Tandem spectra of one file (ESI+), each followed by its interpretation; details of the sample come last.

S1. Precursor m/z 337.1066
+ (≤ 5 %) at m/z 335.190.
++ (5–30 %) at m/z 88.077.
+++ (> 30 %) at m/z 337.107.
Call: Ion formula probably C18H18NaO5+. This scan alone may not settle the call. tR 569 s.

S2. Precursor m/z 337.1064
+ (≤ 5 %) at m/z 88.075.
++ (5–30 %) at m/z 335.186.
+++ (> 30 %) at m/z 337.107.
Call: Ion formula probably C18H18NaO5+. This scan alone may not settle the call. tR 571 s.

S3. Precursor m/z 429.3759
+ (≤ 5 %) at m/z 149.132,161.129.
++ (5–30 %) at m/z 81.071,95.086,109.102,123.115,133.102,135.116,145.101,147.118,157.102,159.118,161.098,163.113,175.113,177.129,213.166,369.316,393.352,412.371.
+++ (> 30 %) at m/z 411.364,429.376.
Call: Likely formula C29H48O2 ([M+H]+, ion C29H49O2+). Estimated probability 0.78. tR 566 s.
Peak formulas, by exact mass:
  81.071 C6H9+
  95.086 C7H11+
  109.102 C8H13+
  133.102 C10H13+
  135.116 C10H15+
  145.101 C11H13+
  147.118 C11H15+
  149.132 C11H17+
  157.102 C12H13+
  159.118 C12H15+
  161.098 C11H13O+
  163.113 C11H15O+
  175.113 C12H15O+
  177.129 C12H17O+
  213.166 C16H21+
  369.316 C26H41O+ (C3H8O lost)
  393.352 C29H45+ (2 H2O lost)
  411.364 C29H47O+ (H2O lost)
  429.376 C29H49O2+ precursor
Ranked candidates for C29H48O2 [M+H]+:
  CCC(CCC(C)C1CCC2C3C(=O)C=C4CC(O)CCC4(C)C3CCC12C)C(C)C: 12%
  CCC(CCC(C)C1CCC2C3C(C=O)=C4CC(O)CCC4(C)C3CCC12C)C(C)C: 8%
  Stigmastane-3,6-dione, CCC(CCC(C)C1CCC2C3CC(=O)C4CC(=O)CCC4(C)C3CCC12C)C(C)C: 4%
  none of these: 76%

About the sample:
Species: Homo sapiens
Instrument: maXis
Preparation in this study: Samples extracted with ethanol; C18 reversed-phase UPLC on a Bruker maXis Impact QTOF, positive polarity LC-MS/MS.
Run details: material: oral cavity swab; method: C18 RP-UPLC maXis Impact positive mode; clinical group: healthy late preterm infant
